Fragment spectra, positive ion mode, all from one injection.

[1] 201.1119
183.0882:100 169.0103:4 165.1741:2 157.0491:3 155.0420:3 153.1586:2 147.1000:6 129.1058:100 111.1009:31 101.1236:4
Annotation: Tentative composition C10H17O4+. A better scan would help confirm this. Much of the strong signal is not assigned to this ion. Retention 374 s.

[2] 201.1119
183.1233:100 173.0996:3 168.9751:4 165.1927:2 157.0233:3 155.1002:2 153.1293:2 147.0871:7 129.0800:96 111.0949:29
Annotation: Tentative composition C10H17O4+. A better scan would help confirm this. Much of the strong signal is not assigned to this ion. Retention 375 s.

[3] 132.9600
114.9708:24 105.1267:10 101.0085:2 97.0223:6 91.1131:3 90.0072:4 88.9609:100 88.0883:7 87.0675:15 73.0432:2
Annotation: Likely inorganic or metal-containing ion. A better scan would help confirm this. Retention 375 s.

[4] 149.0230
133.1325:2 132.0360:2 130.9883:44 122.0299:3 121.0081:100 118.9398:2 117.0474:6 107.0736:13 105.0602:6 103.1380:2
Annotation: Tentative composition C8H5O3+. A better scan would help confirm this. Much of the strong signal is not assigned to this ion. Retention 374 s.

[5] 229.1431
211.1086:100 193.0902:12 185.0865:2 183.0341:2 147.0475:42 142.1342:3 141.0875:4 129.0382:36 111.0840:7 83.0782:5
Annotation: Tentative composition C12H21O4+. A better scan would help confirm this. Much of the strong signal is not assigned to this ion. Retention 376 s.

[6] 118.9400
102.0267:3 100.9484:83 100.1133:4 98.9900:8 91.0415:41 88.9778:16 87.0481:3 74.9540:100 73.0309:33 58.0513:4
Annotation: Likely inorganic or metal-containing ion. Retention 374 s.

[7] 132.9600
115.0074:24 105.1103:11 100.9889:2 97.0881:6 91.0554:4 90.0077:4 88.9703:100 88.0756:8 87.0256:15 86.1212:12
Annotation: Likely inorganic or metal-containing ion. A better scan would help confirm this. Retention 376 s.

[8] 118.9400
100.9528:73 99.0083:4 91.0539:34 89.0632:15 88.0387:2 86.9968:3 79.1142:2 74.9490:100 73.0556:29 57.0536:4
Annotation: Likely inorganic or metal-containing ion. A better scan would help confirm this. Retention 375 s.

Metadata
Instrument: LTQ Orbitrap Velos (Thermo Scientific)
Preparation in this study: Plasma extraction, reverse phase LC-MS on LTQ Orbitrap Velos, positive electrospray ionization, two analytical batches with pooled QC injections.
Run details: run type: pooled QC
Study: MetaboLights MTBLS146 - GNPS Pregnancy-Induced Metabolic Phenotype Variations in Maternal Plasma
